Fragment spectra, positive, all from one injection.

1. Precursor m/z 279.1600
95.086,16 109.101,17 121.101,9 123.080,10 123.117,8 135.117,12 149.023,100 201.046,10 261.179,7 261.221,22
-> Ion C16H23O4+, likely [M+H]+ of C16H22O4; structure open. Likely class: Benzene and substituted derivatives. Confidence 0.94. RT = 30.9 min.
Candidates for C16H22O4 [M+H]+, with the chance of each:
  Dibutyl phthalate, CCCCOC(=O)c1ccccc1C(=O)OCCCC: 30%
  Diisobutyl phthalate, CC(C)COC(=O)c1ccccc1C(=O)OCC(C)C: 7%
  MEHP, CCCCC(CC)COC(=O)c1ccccc1C(=O)O: 5%
  other: 58%
Assigned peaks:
  95.086: C7H11+
  109.101: C8H13+
  121.101: C9H13+
  123.080: C8H11O+
  123.117: C9H15+
  135.117: C10H15+
  149.023: C8H5O3+

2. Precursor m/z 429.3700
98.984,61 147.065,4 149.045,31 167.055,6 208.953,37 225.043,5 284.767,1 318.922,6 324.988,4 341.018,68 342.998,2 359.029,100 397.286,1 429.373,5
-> Likely siloxane background ion. Confidence 0.95. RT = 31.0 min

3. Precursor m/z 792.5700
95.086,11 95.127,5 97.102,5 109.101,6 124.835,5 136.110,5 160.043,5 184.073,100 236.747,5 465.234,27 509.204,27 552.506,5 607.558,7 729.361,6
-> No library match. No formula scored well. Small ions: 109.101 C8H13+, 95.086 C7H11+. RT = 31.1 min

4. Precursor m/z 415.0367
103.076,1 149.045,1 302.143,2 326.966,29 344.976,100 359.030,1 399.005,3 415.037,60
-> Likely inorganic or metal-containing ion. Confidence 0.80. RT = 31.3 min

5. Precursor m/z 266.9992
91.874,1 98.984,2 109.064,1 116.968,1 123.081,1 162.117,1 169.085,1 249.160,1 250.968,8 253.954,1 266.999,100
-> Likely inorganic or metal-containing ion. This scan alone may not settle the call. Confidence 0.78. RT = 31.4 min

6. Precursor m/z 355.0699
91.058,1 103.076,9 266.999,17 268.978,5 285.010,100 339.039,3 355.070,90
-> Likely siloxane background ion. Confidence 0.95. RT = 31.5 min

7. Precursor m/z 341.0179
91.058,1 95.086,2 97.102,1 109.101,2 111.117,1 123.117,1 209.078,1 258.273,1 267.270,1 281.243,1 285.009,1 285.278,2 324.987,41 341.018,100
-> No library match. Formula candidates: C10H15O9P2+, score 0.53; C12H15KO7P+, score 0.10. The first would be C10H14O9P2 as [M+H]+. If C10H15O9P2+: fragment formulas: 324.987 C9H11O9P2+, 109.101 C8H13+, 95.086 C7H11+. RT = 31.5 min

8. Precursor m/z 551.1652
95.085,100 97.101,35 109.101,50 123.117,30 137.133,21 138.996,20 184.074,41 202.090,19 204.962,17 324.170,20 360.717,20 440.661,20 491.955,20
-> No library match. No formula scored well. Small ions: 137.133 C10H17+, 123.117 C9H15+, 109.101 C8H13+, 97.101 C7H13+, 95.085 C7H11+. RT = 31.8 min

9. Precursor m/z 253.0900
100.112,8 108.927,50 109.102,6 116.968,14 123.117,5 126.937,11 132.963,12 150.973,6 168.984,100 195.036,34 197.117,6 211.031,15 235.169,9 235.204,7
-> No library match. No formula scored well. Small ions: 123.117 C9H15+, 109.102 C8H13+. RT = 31.9 min

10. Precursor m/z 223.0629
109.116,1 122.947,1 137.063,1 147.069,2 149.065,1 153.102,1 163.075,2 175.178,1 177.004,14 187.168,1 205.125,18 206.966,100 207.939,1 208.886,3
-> Likely siloxane background ion. This scan alone may not settle the call. Confidence 0.93. RT = 31.9 min

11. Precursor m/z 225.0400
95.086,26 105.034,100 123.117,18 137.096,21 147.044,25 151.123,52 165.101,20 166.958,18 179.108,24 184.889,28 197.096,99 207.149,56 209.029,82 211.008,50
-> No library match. No formula scored well. RT = 32.0 min

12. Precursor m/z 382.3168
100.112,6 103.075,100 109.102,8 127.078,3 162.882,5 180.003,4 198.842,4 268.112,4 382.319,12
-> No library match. No formula scored well. Small ions: 109.102 C8H13+, 103.075 C5H11O2+, 100.112 C6H14N+. RT = 32.2 min

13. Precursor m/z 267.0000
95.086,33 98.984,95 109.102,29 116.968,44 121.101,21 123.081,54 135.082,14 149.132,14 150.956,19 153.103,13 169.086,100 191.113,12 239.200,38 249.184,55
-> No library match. No formula scored well. RT = 32.6 min

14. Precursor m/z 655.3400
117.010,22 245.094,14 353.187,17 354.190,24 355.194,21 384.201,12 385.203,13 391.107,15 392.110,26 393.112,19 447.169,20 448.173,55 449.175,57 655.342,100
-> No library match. No formula scored well. RT = 32.9 min

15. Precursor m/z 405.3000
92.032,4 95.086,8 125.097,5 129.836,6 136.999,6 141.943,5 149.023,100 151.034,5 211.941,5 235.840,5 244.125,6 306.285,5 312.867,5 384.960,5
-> Tentative composition C25H41O4+. This scan alone may not settle the call. Confidence 0.82. RT = 33.0 min.
Candidates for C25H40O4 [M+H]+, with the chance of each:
  2-(5-ethyl-13-methyltetradecan-7-yl)oxycarbonylbenzoic acid, CCCCC(CC)CC(CCCCCC(C)C)OC(=O)c1ccccc1C(=O)O: 9%
  2-(3,14-dimethylpentadecan-4-yloxycarbonyl)benzoic acid, CCC(C)C(CCCCCCCCCC(C)C)OC(=O)c1ccccc1C(=O)O: 6%
  2-(3-methylhexadecan-4-yloxycarbonyl)benzoic acid, CCCCCCCCCCCCC(OC(=O)c1ccccc1C(=O)O)C(C)CC: 4%
  2-(2,14-dimethylpentadecan-8-yloxycarbonyl)benzoic acid, CC(C)CCCCCC(CCCCCC(C)C)OC(=O)c1ccccc1C(=O)O: 3%
  2-(2,14-dimethylpentadecan-4-yloxycarbonyl)benzoic acid, CC(C)CCCCCCCCCC(CC(C)C)OC(=O)c1ccccc1C(=O)O: 3%
  other: 75%
Assigned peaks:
  95.086: C7H11+
  149.023: C8H5O3+

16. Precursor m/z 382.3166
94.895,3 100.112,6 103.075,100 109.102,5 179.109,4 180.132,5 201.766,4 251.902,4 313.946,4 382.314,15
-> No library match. No formula scored well. Small ions: 109.102 C8H13+, 103.075 C5H11O2+, 100.112 C6H14N+. RT = 33.2 min

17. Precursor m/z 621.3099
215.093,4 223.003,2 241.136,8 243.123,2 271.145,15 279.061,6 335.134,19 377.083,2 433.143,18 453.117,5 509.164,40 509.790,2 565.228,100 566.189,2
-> Composition C33H51O7P2+; not identified further. This scan alone may not settle the call. Some main peaks are unassigned, so the spectrum may be mixed. RT = 33.5 min

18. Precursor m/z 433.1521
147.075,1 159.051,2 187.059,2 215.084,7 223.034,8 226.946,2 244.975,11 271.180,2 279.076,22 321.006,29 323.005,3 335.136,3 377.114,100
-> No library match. Formula candidates: C21H26N2O6P+, score 0.66; C22H26ClN2O5+, score 0.09. The first would be C21H25N2O6P as [M+H]+. If C21H26N2O6P+: main product ions: 377.114 C19H22O6P+, 215.084 C10H16O3P+. RT = 34.0 min

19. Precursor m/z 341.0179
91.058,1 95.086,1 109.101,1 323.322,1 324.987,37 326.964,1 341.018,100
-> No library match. Formula candidates: C14H14ClN2O2S2+, score 0.33. RT = 34.9 min

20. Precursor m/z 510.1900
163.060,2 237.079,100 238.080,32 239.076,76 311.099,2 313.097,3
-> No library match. Formula candidates: C23H32N3O8S+, score 0.21. RT = 35.1 min

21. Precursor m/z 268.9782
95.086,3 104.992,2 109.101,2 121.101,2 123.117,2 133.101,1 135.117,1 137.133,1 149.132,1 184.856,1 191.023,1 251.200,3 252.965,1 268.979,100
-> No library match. No formula scored well. RT = 35.1 min

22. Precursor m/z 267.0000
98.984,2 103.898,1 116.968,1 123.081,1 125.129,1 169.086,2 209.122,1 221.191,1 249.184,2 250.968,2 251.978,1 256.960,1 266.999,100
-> Likely inorganic or metal-containing ion. This scan alone may not settle the call. Confidence 0.78. RT = 35.1 min

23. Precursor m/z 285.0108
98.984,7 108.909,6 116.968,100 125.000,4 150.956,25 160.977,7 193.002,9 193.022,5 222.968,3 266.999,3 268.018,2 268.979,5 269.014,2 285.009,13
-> Likely inorganic or metal-containing ion. Confidence 0.80. RT = 35.3 min

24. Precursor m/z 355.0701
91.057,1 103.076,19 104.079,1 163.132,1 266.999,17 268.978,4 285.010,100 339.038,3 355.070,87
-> Likely siloxane background ion. Confidence 0.95. RT = 35.5 min

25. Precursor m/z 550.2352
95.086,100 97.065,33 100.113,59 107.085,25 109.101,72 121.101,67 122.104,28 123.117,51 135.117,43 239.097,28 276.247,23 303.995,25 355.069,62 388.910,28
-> Likely siloxane background ion. This scan alone may not settle the call. Confidence 0.93. RT = 35.9 min

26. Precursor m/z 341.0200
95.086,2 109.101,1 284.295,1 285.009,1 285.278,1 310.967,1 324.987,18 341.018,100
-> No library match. No formula scored well. Small ions: 109.101 C8H13+, 95.086 C7H11+. RT = 35.9 min

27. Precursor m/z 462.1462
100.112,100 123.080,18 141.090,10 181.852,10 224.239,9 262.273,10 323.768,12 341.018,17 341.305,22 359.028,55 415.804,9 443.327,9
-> Likely siloxane background ion. Confidence 0.95. RT = 36.4 min

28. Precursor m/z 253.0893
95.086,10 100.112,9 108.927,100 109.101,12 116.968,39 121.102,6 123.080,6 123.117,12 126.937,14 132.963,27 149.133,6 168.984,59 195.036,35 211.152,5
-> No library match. No formula scored well. Small ions: 149.133 C11H17+, 123.117 C9H15+, 121.102 C9H13+, 109.101 C8H13+, 95.086 C7H11+. RT = 36.7 min

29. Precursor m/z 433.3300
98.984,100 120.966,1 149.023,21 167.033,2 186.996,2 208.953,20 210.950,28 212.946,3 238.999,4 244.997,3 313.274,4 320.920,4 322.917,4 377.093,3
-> Tentative composition C27H45O4+. Some main peaks are unassigned, so the spectrum may be mixed. RT = 37.0 min

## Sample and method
Organism: Mus musculus
Mass spectrometer: LTQ Orbitrap Velos
Preparation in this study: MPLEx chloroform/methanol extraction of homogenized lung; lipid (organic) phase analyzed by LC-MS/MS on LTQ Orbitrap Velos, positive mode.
This injection: method: lipidomics LC-MS/MS positive mode, LTQ Orbitrap Velos; material: lung; time: 7 days
Study: Mouse lung lipidome response to a wild type infectious clone of H7N9 Influenza virus and mutants
